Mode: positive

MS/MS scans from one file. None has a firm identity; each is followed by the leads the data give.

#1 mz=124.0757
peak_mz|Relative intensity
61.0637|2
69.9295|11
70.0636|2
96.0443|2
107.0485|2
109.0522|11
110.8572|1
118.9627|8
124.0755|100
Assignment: Likely formula C7H9NO ([M+H]+, ion C7H10NO+).

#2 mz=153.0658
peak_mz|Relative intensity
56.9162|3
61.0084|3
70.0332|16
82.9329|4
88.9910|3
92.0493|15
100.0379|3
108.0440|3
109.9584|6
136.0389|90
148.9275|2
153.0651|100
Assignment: Best ion formula, uncertain: C7H9N2O2+. This spectrum alone may not be enough to confirm it. Estimated probability 0.74.
Possible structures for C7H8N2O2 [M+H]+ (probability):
- N1-Methyl-4-pyridone-3-carboxamide, Cn1ccc(=O)c(C(N)=O)c1 0.49
- not listed 0.51
Annotated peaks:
- 92.0493: C6H6N+ (loss of CH3NO2)
- 136.0389: C7H6NO2+ (loss of NH3)
- 153.0651: precursor

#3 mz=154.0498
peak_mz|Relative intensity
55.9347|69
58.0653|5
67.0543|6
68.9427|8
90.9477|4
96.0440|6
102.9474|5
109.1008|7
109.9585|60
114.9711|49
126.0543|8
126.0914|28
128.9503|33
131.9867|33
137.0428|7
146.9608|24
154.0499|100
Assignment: Losses from the precursor: CO to 126.0543. By mass alone: 67.0543 C5H7+.
